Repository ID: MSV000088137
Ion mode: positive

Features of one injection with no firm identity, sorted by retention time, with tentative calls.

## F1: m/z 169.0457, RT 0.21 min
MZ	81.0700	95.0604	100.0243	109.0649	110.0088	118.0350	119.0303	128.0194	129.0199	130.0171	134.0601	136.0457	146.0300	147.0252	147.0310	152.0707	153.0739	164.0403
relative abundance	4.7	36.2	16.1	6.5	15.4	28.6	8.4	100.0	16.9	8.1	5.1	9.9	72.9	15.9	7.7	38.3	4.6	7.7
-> Reads as magnesium adduct ion (MgC5H9N2O3+). This scan alone may not settle the call.

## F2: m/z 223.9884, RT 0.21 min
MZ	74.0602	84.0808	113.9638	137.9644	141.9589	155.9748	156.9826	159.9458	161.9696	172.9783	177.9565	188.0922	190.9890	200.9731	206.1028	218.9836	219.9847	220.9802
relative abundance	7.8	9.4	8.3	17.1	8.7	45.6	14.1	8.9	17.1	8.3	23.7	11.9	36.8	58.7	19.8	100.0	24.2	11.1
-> Likely inorganic or metal-containing ion.

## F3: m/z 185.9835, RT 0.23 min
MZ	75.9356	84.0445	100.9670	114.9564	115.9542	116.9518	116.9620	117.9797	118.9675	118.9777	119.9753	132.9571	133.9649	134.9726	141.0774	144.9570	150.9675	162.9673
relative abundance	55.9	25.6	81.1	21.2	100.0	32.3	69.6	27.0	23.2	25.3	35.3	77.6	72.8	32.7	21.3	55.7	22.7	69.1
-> Likely inorganic or metal-containing ion.

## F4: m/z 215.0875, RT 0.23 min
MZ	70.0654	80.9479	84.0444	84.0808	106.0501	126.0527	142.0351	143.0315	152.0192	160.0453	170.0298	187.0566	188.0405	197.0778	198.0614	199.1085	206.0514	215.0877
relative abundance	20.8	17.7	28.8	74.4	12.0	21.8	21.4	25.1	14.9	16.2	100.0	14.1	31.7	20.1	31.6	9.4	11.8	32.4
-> Losses from the precursor: NH3 to 198.0614, H2O to 197.0778, C2H4 to 187.0566, C2H7N to 170.0298. By mass alone: 106.0501 C3H8NO3+.

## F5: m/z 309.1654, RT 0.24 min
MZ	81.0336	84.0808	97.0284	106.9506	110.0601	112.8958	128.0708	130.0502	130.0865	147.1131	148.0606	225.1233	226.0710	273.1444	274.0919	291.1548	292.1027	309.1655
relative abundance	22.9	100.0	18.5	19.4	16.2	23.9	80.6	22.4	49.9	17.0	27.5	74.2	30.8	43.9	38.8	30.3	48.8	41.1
ann	C5H5O+	C5H10N+	C5H5O2+	-	C6H8NO+	-	C6H10NO2+	C5H8NO3+	C6H12NO2+	C6H15N2O2+	C5H10NO4+	C11H17N2O3+	-	C12H21N2O5+	-	C12H23N2O6+	-	C12H25N2O7+ precursor
-> [M+H]+ of C12H24N2O7, probably fructosyl-lysine, NC(CCCCNCC(=O)C(O)C(O)C(O)CO)C(=O)O.
Structure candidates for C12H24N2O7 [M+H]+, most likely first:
fructosyl-lysine, NC(CCCCNCC(=O)C(O)C(O)C(O)CO)C(=O)O (75%)
other (25%)

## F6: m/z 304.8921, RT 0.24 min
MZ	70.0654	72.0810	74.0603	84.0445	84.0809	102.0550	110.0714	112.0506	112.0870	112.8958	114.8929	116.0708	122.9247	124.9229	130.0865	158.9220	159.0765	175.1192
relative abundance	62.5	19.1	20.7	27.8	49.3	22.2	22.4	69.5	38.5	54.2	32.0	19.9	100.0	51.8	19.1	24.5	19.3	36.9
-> Likely inorganic or metal-containing ion. This scan alone may not settle the call.

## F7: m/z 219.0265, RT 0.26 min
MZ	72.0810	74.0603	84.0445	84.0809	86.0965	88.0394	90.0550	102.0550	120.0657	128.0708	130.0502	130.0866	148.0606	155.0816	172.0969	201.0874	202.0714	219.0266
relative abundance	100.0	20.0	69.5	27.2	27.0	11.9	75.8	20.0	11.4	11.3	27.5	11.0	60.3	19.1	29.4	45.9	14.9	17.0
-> By mass alone: 130.0502 C5H8NO3+, 102.0550 C4H8NO2+, 90.0550 C3H8NO2+, 88.0394 C3H6NO2+, 84.0445 C4H6NO+, 74.0603 C3H8NO+.

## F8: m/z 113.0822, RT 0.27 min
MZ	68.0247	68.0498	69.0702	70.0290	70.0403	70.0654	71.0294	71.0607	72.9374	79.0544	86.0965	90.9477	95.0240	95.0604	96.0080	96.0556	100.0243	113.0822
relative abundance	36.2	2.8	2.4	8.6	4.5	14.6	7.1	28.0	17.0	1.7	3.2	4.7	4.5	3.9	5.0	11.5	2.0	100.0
ann	-	-	-	-	-	-	-	C3H7N2+	-	-	-	-	-	-	-	C4H6N3+	-	C4H9N4+ precursor
-> Likely formula C4H8N4 ([M+H]+, ion C4H9N4+). This scan alone may not settle the call.
